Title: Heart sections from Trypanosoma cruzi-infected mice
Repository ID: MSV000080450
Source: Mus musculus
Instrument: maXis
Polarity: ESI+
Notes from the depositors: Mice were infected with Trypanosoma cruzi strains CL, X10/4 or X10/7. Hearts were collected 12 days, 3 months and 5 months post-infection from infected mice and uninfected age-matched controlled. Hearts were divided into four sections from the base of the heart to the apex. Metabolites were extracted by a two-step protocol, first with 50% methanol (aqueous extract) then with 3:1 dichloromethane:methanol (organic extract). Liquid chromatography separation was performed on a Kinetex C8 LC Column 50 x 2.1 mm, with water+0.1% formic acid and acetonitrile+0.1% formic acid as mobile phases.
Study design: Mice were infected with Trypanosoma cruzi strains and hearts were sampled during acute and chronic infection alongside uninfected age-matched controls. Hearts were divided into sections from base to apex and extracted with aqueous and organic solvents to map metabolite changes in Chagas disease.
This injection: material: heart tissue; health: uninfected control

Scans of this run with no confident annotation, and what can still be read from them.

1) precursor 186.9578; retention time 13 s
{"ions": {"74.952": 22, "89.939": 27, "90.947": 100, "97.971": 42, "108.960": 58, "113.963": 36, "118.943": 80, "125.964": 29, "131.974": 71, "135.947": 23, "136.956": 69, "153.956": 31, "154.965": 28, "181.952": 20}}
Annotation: Likely inorganic or metal-containing ion. Confidence 0.80.

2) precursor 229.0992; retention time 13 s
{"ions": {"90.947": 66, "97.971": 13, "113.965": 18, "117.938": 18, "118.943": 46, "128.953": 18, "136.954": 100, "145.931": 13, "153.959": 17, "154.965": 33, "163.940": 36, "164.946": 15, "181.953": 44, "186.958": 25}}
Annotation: Likely inorganic or metal-containing ion. A better scan would help confirm this. Confidence 0.78.

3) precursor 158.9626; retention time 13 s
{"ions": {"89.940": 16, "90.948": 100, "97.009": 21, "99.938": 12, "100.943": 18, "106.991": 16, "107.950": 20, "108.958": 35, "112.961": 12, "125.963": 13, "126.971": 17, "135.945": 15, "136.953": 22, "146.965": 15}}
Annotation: Likely inorganic or metal-containing ion. Confidence 0.80.

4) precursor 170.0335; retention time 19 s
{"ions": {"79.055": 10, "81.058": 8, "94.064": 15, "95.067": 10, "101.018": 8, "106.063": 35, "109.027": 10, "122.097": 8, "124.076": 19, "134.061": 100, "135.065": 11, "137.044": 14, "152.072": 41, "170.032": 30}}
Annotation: The ion is C4H9KN3O2+. Another ion of the same compound would help confirm this. Much of the strong signal is not assigned to this ion.

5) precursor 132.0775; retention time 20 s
{"ions": {"86.097": 6, "87.055": [14, "C3H7N2O+ (CH3NO lost)"], "87.080": 9, "90.055": [100, "C3H8NO2+ (CH2N2 lost)"], "91.057": 1, "102.091": 1, "105.002": 1, "114.068": [6, "C4H8N3O+ (H2O lost)"], "115.050": 2, "132.078": [70, "precursor"]}}
Annotation: [M+H]+ of C4H9N3O2, probably Creatine, CN(CC(=O)O)C(=N)N. Likely class: Carboxylic acids and derivatives. Confidence 0.86.
Possible structures for C4H9N3O2 [M+H]+ (probability): Creatine, CN(CC(=O)O)C(=N)N: 86% | something else: 14%

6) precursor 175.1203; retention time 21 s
{"ions": {"75.066": 20, "84.079": 26, "84.960": 24, "96.044": [17, "C5H6NO+ (CH9N3O lost)"], "98.062": [22, "C5H8NO+ (CH7N3O lost)"], "105.003": 30, "112.087": [33, "C5H10N3+ (CH5NO2 lost)"], "113.070": [24, "C5H9N2O+ (CH6N2O lost)"], "116.071": [91, "C5H10NO2+ (CH5N3 lost)"], "123.011": 48, "130.098": [97, "C5H12N3O+ (CH3NO lost)"], "146.032": 18, "158.094": [46, "C6H12N3O2+ (NH3 lost)"], "175.120": [100, "precursor"]}}
Annotation: [M+H]+ of C6H14N4O2; best candidate, uncertain: Arginine, NC(N)=NCCCC(N)C(=O)O. Likely class: Carboxylic acids and derivatives. Confidence 0.58.
Possible structures for C6H14N4O2 [M+H]+ (probability): Arginine, NC(N)=NCCCC(N)C(=O)O: 58% | something else: 42%

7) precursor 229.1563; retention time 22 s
{"ions": {"96.080": [16, "C6H10N+"], "97.081": 3, "114.057": [9, "C5H8NO2+"], "114.094": 6, "116.072": [4, "C5H10NO2+"], "124.078": [4, "C7H10NO+"], "142.087": [79, "C7H12NO2+ (C4H9NO lost)"], "156.975": 4, "164.002": 3, "174.986": 5, "182.070": 3, "189.007": 5, "201.003": 3, "229.157": [100, "precursor"]}}
Annotation: Best ion formula, uncertain: C11H21N2O3+. A better scan would help confirm this. Confidence 0.71.

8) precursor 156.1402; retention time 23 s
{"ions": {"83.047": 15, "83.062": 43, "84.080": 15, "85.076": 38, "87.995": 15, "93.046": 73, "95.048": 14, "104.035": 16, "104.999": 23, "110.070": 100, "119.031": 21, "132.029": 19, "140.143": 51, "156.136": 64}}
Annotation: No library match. No confident formula.

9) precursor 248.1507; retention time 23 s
{"ions": {"84.084": 10, "85.028": [100, "C4H5O2+"], "98.974": 6, "121.035": 8, "123.056": 19, "124.028": 6, "126.024": 11, "145.053": 8, "159.019": 8, "172.050": 8, "174.991": 11, "184.038": 9, "185.011": 8, "225.910": 7}}
Annotation: Best ion formula, uncertain: C11H22NO5+. A better scan would help confirm this. Confidence 0.81.

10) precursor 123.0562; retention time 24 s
{"ions": {"78.034": [13, "C5H4N+ (CH3NO lost)"], "79.042": 1, "80.050": [100, "C5H6N+ (HNCO lost)"], "81.050": 3, "95.062": 1, "96.045": [22, "C5H6NO+ (HCN lost)"], "105.044": 1, "106.029": 2, "123.056": [96, "precursor"]}}
Annotation: The ion is C6H7N2O+. Likely class: Pyridines and derivatives. A better scan would help confirm this. Confidence 0.91.

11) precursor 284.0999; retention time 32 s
{"ions": {"97.029": [9, "C5H5O2+"], "110.036": 19, "128.045": [12, "C4H6N3O2+"], "135.032": 37, "136.064": 19, "152.057": [100, "C5H6N5O+"], "153.040": [44, "C5H5N4O2+"], "154.055": 8, "159.035": 7, "186.934": 7, "188.927": 9, "205.923": 9, "208.998": 8, "210.971": 8}}
Annotation: Tentatively Guanosine, Nc1nc2c(ncn2C2OC(CO)C(O)C2O)c(=O)[nH]1 or a related isomer (C10H13N5O5, [M+H]+). Likely class: Purine nucleosides. Confidence 0.56.
Possible structures for C10H13N5O5 [M+H]+ (probability): Guanosine, Nc1nc2c(ncn2C2OC(CO)C(O)C2O)c(=O)[nH]1: 26% | 7-beta-Ribofuranosylguanine, Nc1nc2ncn(C3OC(CO)C(O)C3O)c2c(=O)[nH]1: 4% | Nc1nc2c(ncn2C2(O)C(O)COC2CO)c(=O)[nH]1: 3% | something else: 67%

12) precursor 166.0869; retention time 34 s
{"ions": {"77.038": [5, "C6H5+ phenyl"], "79.056": [11, "C6H7+ (C3H5NO2 lost)"], "84.958": 11, "91.052": 4, "93.069": 4, "95.047": 10, "102.969": 5, "103.054": [65, "C8H7+ (CH5NO2 lost)"], "105.043": 12, "106.050": 5, "120.081": [100, "C8H10N+ phenylalanine immonium"], "121.083": 5, "131.052": 5, "151.038": 4}}
Annotation: [M+H]+ of C9H11NO2, probably Phenylalanine, NC(Cc1ccccc1)C(=O)O. Likely class: Carboxylic acids and derivatives. A better scan would help confirm this. Confidence 0.85.
Possible structures for C9H11NO2 [M+H]+ (probability): Phenylalanine, NC(Cc1ccccc1)C(=O)O: 85% | something else: 15%

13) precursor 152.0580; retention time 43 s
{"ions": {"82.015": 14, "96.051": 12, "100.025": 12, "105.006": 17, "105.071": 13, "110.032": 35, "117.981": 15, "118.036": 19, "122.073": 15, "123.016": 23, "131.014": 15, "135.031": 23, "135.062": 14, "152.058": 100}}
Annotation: The ion is C5H6N5O+. A better scan would help confirm this. Much of the strong signal is not assigned to this ion.

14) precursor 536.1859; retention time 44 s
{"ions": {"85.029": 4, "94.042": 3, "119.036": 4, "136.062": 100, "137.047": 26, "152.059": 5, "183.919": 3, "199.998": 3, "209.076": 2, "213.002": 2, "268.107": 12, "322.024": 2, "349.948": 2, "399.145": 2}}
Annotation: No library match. Formula candidates: C17H35N3O14P+ 0.09.

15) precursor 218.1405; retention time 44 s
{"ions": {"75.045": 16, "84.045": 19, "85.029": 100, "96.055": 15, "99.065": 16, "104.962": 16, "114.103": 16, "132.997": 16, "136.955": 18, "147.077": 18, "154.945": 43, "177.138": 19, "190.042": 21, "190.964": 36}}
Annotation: Best ion formula, uncertain: C10H20NO4+. Much of the strong signal is not assigned to this ion.

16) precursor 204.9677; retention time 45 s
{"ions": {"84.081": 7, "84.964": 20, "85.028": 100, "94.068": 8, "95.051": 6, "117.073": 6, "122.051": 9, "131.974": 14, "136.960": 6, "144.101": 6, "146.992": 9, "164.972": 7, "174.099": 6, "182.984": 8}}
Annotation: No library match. No confident formula.

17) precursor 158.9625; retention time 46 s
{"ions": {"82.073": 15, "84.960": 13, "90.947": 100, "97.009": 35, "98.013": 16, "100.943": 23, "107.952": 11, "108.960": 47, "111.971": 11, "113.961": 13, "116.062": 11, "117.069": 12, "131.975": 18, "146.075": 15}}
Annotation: Likely inorganic or metal-containing ion. A better scan would help confirm this. Confidence 0.78.

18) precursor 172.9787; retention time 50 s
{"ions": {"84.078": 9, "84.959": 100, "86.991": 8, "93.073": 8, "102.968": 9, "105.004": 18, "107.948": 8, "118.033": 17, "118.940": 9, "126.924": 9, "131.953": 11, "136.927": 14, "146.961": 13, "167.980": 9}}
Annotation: Likely inorganic or metal-containing ion. A better scan would help confirm this. Confidence 0.77.

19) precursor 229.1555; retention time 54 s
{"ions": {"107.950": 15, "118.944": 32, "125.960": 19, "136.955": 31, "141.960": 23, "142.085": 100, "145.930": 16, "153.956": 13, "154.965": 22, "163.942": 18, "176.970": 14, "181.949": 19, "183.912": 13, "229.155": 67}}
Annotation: The ion is C11H21N2O3+. A better scan would help confirm this. Much of the strong signal is not assigned to this ion.

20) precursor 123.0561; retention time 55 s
{"ions": {"78.034": [7, "C5H4N+ (CH3NO lost)"], "80.049": [100, "C5H6N+ (HNCO lost)"], "95.063": 2, "96.045": [27, "C5H6NO+ (HCN lost)"], "97.011": 3, "106.025": 2, "107.050": 3, "111.033": 2, "123.056": [76, "precursor"]}}
Annotation: [M+H]+ of C6H6N2O, probably Nicotinamide, NC(=O)c1cccnc1. Likely class: Pyridines and derivatives. A better scan would help confirm this. Confidence 0.77.
Possible structures for C6H6N2O [M+H]+ (probability): Nicotinamide, NC(=O)c1cccnc1: 77% | something else: 23%

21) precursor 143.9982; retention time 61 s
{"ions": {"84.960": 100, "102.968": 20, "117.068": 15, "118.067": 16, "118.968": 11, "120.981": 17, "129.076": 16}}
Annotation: Likely inorganic or metal-containing ion. Confidence 0.80.

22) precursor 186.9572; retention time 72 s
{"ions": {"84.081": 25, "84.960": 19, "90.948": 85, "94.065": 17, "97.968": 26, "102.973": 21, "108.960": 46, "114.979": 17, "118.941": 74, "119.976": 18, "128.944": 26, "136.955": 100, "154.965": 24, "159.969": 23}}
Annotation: Likely inorganic or metal-containing ion. A better scan would help confirm this. Confidence 0.78.

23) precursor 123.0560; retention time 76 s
{"ions": {"78.035": [16, "C5H4N+ (CH3NO lost)"], "79.957": 4, "80.050": [94, "C5H6N+ (HNCO lost)"], "81.053": 6, "95.021": 7, "96.044": [20, "C5H6NO+ (HCN lost)"], "97.010": 7, "100.020": 5, "105.046": 4, "106.028": [5, "C6H4NO+ (NH3 lost)"], "123.057": [100, "precursor"]}}
Annotation: [M+H]+ of C6H6N2O, probably Nicotinamide, NC(=O)c1cccnc1. Likely class: Pyridines and derivatives. Confidence 0.89.
Possible structures for C6H6N2O [M+H]+ (probability): Nicotinamide, NC(=O)c1cccnc1: 89% | something else: 11%

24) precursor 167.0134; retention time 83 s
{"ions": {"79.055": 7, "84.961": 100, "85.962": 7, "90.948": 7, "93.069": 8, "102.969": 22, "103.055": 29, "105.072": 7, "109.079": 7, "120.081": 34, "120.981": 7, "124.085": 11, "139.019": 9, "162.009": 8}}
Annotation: Likely inorganic or metal-containing ion. Confidence 0.80.

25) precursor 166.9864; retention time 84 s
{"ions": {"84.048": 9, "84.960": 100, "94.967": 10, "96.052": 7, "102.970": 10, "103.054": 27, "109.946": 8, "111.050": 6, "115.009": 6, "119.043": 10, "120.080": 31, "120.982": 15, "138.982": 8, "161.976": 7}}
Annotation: Likely inorganic or metal-containing ion. A better scan would help confirm this. Confidence 0.71.

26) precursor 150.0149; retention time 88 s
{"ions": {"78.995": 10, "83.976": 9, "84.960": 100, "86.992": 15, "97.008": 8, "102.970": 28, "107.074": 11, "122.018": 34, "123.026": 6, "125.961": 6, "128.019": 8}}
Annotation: Likely inorganic or metal-containing ion. Confidence 0.80.

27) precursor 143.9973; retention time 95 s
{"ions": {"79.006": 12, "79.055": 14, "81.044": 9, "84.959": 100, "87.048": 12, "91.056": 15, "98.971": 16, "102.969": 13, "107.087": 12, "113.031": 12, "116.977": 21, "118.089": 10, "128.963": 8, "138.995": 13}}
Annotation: Likely inorganic or metal-containing ion. A better scan would help confirm this. Confidence 0.78.

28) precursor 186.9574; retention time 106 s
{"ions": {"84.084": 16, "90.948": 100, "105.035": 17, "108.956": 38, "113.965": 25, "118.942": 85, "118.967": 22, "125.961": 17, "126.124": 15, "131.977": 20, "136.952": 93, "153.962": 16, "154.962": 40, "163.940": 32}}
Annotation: Likely inorganic or metal-containing ion. Confidence 0.80.

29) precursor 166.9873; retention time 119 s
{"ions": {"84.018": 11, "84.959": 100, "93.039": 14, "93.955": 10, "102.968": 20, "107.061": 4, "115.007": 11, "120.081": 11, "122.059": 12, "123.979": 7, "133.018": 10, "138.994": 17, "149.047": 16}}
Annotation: Likely inorganic or metal-containing ion. Confidence 0.80.
